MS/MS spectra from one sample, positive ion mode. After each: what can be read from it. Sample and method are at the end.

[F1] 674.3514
- 70.064   105 <C4H8N+>
- 130.051   30
- 136.078   23
- 143.118   39
- 147.078   175 <C5H11N2O3+>
- 171.114   38
- 227.104   51
- 233.130   193 <C13H17N2O2+>
- 234.133   18
- 244.131   1000
- 245.134   106
- 246.137   12
- 261.125   65 <C14H17N2O3+>
- 268.167   23
- 407.194   32
- 504.245   156
- 505.249   49
- 674.350   380 <C32H48N7O9+ (precursor)>
[M+H]+ of C32H47N7O9; a weak lead is CC(N)C(=O)NC(C(=O)N1CCCC1C(=O)NC(Cc1ccc(O)cc1)C(=O)N1CCCC1C(=O)NC(CCC(N)=O)C(=O)O)C(C)C or something close to it. (p = 0.51). RT 3.9 min.
Chance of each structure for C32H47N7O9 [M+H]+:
  CC(N)C(=O)NC(C(=O)N1CCCC1C(=O)NC(Cc1ccc(O)cc1)C(=O)N1CCCC1C(=O)NC(CCC(N)=O)C(=O)O)C(C)C: 51%
  not listed: 49%

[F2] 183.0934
- 91.054   60 <C7H7+ (C5H4N2 lost)>
- 115.055   237 <C9H7+ (C3H4N2 lost)>
- 142.067   53 <C10H8N+ (C2H3N lost)>
- 160.054   28
- 168.070   65
- 183.093   1000 <C12H11N2+ (precursor)>
[M+H]+ of C12H10N2; best candidate, uncertain: Harman, Cc1nccc2c1[nH]c1ccccc12. (p = 0.61). RT 3.8 min.
Chance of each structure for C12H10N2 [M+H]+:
  Harman, Cc1nccc2c1[nH]c1ccccc12: 61%
  not listed: 39%

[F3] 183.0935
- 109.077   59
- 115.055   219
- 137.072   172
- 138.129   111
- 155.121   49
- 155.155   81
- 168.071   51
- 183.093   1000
[M+H]+ of C12H10N2; a weak lead is Harman, Cc1nccc2c1[nH]c1ccccc12 or something close to it. RT 3.7 min.

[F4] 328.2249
- 70.065   642 <C4H8N+>
- 72.080   122 <C4H10N+>
- 86.097   27
- 98.060   39
- 169.135   99 <C9H17N2O+>
- 197.130   163 <C10H17N2O2+>
- 215.143   47
- 229.156   1000 <C11H21N2O3+ (C5H9NO lost)>
- 230.159   88
- 328.225   460 <C16H30N3O4+ (precursor)>
[M+H]+ of C16H29N3O4; a weak lead is Diprotin B, CC(C)CC(NC(=O)C1CCCN1C(=O)C(N)C(C)C)C(=O)O or something close to it. Class: Carboxylic acids and derivatives. (p = 0.52). RT 3.5 min.
Chance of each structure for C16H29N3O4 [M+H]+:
  Diprotin B, CC(C)CC(NC(=O)C1CCCN1C(=O)C(N)C(C)C)C(=O)O: 30%
  CCC(C)C(NC(=O)C1CCCN1C(=O)C(N)C(C)C)C(=O)O: 11%
  not listed: 59%

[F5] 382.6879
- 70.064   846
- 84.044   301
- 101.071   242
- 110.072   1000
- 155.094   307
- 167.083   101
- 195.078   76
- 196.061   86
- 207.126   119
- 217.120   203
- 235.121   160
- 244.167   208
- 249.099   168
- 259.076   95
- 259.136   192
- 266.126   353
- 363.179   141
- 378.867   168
Fragments with one fitting formula: 101.071 C4H9N2O+, 70.064 C4H8N+. Possible markers: 70.064 (proline immonium). RT 3.5 min.

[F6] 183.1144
- 84.080   22
- 86.096   105 <C5H12N+ (C4H3NO2 lost)>
- 98.097   58 <C6H12N+ (C3H3NO2 lost)>
- 99.055   72 <C4H7N2O+ (C5H8O lost)>
- 100.113   25
- 112.064   80
- 115.055   66
- 127.124   389 <C7H15N2+ (C2O2 lost)>
- 128.127   28
- 138.128   14
- 155.119   1000 <C8H15N2O+ (CO lost)>
- 156.123   96
- 168.069   14
- 183.114   258 <C9H15N2O2+ (precursor)>
Ion C9H15N2O2+, likely [M+H]+ of C9H14N2O2; structure open. (p = 0.79). RT 3.4 min.
Chance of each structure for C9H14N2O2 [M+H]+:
  Cyclo(dehydroala-Leu), C=C1NC(=O)C(CC(C)C)NC1=O: 25%
  Brevibactin B, CC=C1NC(=O)C(C(C)C)NC1=O: 4%
  not listed: 71%

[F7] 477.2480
- 229.158   108 <C11H21N2O3+>
- 267.112   1000
- 268.115   152
Ion formula probably C22H38KN4O5+. Another ion of the same compound would help confirm this. (p = 0.69). RT 3.9 min.

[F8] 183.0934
- 70.064   44
- 91.054   84 <C7H7+ (C5H4N2 lost)>
- 115.055   179 <C9H7+ (C3H4N2 lost)>
- 142.067   47 <C10H8N+ (C2H3N lost)>
- 151.049   35
- 160.054   34
- 168.069   65
- 183.093   1000 <C12H11N2+ (precursor)>
Likely Harman, Cc1nccc2c1[nH]c1ccccc12 (C12H10N2, [M+H]+). Class: Harmala alkaloids. (p = 0.90). RT 3.9 min.
Chance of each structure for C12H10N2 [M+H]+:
  Harman, Cc1nccc2c1[nH]c1ccccc12: 90%
  not listed: 10%

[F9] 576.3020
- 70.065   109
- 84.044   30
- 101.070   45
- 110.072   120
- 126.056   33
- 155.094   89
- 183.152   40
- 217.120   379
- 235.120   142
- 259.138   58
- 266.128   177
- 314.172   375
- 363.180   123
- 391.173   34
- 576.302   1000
Fragments with one fitting formula: 101.070 C4H9N2O+, 70.065 C4H8N+. Possible markers: 70.065 (proline immonium). RT 3.7 min.

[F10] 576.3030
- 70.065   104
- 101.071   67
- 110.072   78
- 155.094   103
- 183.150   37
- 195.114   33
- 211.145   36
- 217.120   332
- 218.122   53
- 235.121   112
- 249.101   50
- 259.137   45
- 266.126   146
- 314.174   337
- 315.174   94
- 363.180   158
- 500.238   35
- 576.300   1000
Fragments with one fitting formula: 101.071 C4H9N2O+, 70.065 C4H8N+. Possible markers: 70.065 (proline immonium). RT 3.7 min.

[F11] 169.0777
- 115.055   161 <C9H7+ (C2H2N2 lost)>
- 142.066   43 <C10H8N+ (HCN lost)>
- 169.077   1000 <C11H9N2+ (precursor)>
[M+H]+ of C11H8N2; best candidate, uncertain: Norharman, c1ccc2c(c1)[nH]c1cnccc12. Class: Indoles and derivatives. (p = 0.54). RT 3.7 min.
Chance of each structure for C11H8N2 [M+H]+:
  Norharman, c1ccc2c(c1)[nH]c1cnccc12: 54%
  5-Carboline, c1ccc2c(c1)[nH]c1ccncc12: 4%
  not listed: 42%

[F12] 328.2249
- 70.065   721 <C4H8N+>
- 71.068   33
- 72.080   120 <C4H10N+>
- 86.096   25
- 98.060   31
- 169.135   73 <C9H17N2O+>
- 197.130   166 <C10H17N2O2+>
- 215.140   50 <C10H19N2O3+>
- 229.156   1000 <C11H21N2O3+ (C5H9NO lost)>
- 230.160   96
- 328.224   554 <C16H30N3O4+ (precursor)>
[M+H]+ of C16H29N3O4; a weak lead is Diprotin B, CC(C)CC(NC(=O)C1CCCN1C(=O)C(N)C(C)C)C(=O)O or something close to it. Class: Carboxylic acids and derivatives. (p = 0.52). RT 3.5 min.
Chance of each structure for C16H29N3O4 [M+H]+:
  Diprotin B, CC(C)CC(NC(=O)C1CCCN1C(=O)C(N)C(C)C)C(=O)O: 30%
  CCC(C)C(NC(=O)C1CCCN1C(=O)C(N)C(C)C)C(=O)O: 11%
  not listed: 59%

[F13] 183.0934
- 91.055   38 <C7H7+ (C5H4N2 lost)>
- 115.055   179 <C9H7+ (C3H4N2 lost)>
- 142.043   36
- 142.066   48 <C10H8N+ (C2H3N lost)>
- 151.048   33
- 160.052   33
- 168.069   62
- 183.093   1000 <C12H11N2+ (precursor)>
Likely Harman, Cc1nccc2c1[nH]c1ccccc12 (C12H10N2, [M+H]+). (p = 0.87). RT 3.9 min.
Chance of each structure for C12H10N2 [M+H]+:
  Harman, Cc1nccc2c1[nH]c1ccccc12: 87%
  not listed: 13%

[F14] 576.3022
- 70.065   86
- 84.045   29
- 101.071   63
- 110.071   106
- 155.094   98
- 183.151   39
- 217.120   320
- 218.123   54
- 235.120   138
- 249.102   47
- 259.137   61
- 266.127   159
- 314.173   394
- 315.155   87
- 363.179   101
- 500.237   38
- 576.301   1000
Fragments with one fitting formula: 101.071 C4H9N2O+, 70.065 C4H8N+. Possible markers: 70.065 (proline immonium). RT 3.7 min.

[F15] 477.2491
- 229.156   105 <C11H21N2O3+>
- 230.161   33
- 233.128   42
- 267.112   1000
- 268.116   143
Ion formula probably C22H38KN4O5+. Another ion of the same compound would help confirm this. (p = 0.67). RT 3.8 min.

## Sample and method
Organism or sample type: Burkholderia
Mass spectrometer: impact
This injection: extract: ethyl acetate; medium: LB; time: 48 h; strain: Burkholderia cenocepacia J2315
Data set: Burkholderia trimethoprim LB
Tags: Burkholderia, Trimethoprim
